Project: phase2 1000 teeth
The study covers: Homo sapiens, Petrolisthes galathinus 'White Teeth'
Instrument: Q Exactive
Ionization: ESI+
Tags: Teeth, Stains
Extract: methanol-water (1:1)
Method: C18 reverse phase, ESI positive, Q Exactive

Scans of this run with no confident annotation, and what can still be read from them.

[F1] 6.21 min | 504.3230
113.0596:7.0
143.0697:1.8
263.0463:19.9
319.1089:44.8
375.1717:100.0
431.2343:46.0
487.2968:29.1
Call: Tentatively CC(C)(C)c1cc2c(c(C(C)(C)C)c1)OP(=O)(O)Oc1c(cc(C(C)(C)C)cc1C(C)(C)C)C2 (C29H43O4P, [M+NH4]+).
Fragment ions: 487.2968 = C29H44O4P+ (loss of NH3); 431.2343 = C25H36O4P+ (loss of C4H11N); 375.1717 = C21H28O4P+; 319.1089 = C17H20O4P+; 263.0463 = C13H12O4P+
Chance of each structure for C29H43O4P [M+NH4]+: 63% CC(C)(C)c1cc2c(c(C(C)(C)C)c1)OP(=O)(O)Oc1c(cc(C(C)(C)C)cc1C(C)(C)C)C2; 37% other

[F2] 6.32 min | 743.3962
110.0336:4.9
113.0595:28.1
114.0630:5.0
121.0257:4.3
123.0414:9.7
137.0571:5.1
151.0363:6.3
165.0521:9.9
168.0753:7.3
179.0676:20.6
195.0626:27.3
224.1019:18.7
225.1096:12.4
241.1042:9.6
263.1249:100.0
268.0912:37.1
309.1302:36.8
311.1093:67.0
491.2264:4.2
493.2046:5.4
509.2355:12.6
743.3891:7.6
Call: Formula candidates: C39H60NaO12+, score 0.24.

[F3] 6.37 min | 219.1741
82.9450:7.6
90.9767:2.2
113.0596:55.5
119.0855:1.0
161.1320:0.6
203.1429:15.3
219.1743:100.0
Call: The ion is C15H23O+.

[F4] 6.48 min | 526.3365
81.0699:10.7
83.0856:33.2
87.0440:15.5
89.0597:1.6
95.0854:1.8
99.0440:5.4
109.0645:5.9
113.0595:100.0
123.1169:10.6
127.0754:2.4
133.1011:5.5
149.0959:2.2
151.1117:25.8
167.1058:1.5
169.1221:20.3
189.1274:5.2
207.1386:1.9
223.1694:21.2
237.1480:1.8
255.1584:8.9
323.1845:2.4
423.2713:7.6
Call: Likely formula C28H44O8 ([M+NH4]+, ion C28H48NO8+).
Fragment ions: 255.1584 = C14H23O4+; 223.1694 = C14H23O2+; 189.1274 = C13H17O+; 169.1221 = C10H17O2+; 151.1117 = C10H15O+; 133.1011 = C10H13+; 123.1169 = C9H15+; 113.0595 = C6H9O2+; 109.0645 = C7H9O+; 99.0440 = C5H7O2+; 87.0440 = C4H7O2+; 83.0856 = C6H11+; 81.0699 = C6H9+

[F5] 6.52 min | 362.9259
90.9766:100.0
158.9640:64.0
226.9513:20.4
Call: Reads as inorganic or metal-containing ion.

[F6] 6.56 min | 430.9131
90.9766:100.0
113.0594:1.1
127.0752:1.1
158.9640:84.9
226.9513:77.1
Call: Reads as salt cluster ion (C6H6O12Na7+).

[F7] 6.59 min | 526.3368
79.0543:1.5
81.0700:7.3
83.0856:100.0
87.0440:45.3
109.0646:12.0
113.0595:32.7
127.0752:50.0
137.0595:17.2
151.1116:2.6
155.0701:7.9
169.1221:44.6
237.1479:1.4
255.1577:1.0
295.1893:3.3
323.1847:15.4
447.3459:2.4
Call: The ion is C28H48NO8+. A better scan would help confirm this.
Fragment ions: 323.1847 = C18H27O5+; 169.1221 = C10H17O2+; 155.0701 = C8H11O3+; 137.0595 = C8H9O2+; 127.0752 = C7H11O2+; 113.0595 = C6H9O2+; 109.0646 = C7H9O+; 87.0440 = C4H7O2+; 83.0856 = C6H11+; 81.0700 = C6H9+

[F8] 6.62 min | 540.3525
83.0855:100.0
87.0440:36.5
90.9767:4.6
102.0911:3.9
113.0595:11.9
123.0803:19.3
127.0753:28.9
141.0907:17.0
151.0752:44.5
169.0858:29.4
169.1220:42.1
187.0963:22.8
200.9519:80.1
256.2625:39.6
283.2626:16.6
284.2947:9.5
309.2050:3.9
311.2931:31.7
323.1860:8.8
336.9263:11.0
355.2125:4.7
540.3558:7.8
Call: Tentative composition C29H50NO8+.
Fragment ions: 540.3558 = C29H50NO8+ (precursor); 355.2125 = C19H31O6+; 323.1860 = C18H27O5+; 311.2931 = C20H39O2+; 284.2947 = C18H38NO+; 283.2626 = C18H35O2+; 256.2625 = C16H34NO+; 187.0963 = C9H15O4+; 169.1220 = C10H17O2+; 169.0858 = C9H13O3+; 151.0752 = C9H11O2+; 141.0907 = C8H13O2+; 127.0753 = C7H11O2+; 123.0803 = C8H11O+; 113.0595 = C6H9O2+; 87.0440 = C4H7O2+; 83.0855 = C6H11+

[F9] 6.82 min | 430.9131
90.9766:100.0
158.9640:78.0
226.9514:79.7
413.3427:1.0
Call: Reads as salt cluster ion (C6H6O12Na7+).

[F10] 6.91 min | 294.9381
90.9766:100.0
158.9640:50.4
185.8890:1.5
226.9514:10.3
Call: Reads as inorganic or metal-containing ion.

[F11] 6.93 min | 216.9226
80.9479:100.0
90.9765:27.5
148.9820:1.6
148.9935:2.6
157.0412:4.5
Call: Reads as salt cluster ion (C2H2O4ClNa4+).

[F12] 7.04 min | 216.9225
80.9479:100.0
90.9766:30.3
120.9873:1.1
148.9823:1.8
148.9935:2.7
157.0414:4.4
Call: Reads as salt cluster ion (C2H2O4ClNa4+).

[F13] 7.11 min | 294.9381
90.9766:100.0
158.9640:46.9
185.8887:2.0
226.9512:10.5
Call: Reads as inorganic or metal-containing ion.

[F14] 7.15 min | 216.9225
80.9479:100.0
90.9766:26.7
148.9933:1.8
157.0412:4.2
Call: Reads as salt cluster ion (C2H2O4ClNa4+).

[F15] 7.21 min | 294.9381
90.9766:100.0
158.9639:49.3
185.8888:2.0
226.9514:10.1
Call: Reads as inorganic or metal-containing ion.

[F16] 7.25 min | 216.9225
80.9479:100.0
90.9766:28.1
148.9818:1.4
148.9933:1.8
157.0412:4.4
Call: Reads as salt cluster ion (C2H2O4ClNa4+).

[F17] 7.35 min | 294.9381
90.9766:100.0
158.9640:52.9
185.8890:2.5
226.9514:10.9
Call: Reads as inorganic or metal-containing ion.

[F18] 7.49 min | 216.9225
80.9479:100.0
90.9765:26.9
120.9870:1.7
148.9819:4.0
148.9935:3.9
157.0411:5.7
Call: Reads as salt cluster ion (C2H2O4ClNa4+).

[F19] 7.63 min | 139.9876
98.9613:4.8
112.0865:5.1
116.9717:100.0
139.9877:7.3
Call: Reads as inorganic or metal-containing ion. A better scan would help confirm this.

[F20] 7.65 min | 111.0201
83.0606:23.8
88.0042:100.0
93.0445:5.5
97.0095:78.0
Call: Tentative composition C2H8O3P+. A better scan would help confirm this.

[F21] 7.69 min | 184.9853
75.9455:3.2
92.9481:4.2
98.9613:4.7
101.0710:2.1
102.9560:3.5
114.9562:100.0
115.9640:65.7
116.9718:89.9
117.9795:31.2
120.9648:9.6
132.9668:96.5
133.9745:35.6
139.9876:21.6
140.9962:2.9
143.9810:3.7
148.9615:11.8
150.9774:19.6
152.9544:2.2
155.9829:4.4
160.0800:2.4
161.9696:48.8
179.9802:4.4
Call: Reads as inorganic or metal-containing ion.

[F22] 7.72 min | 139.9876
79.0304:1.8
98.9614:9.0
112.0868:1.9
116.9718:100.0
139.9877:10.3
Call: Reads as inorganic or metal-containing ion. A better scan would help confirm this.
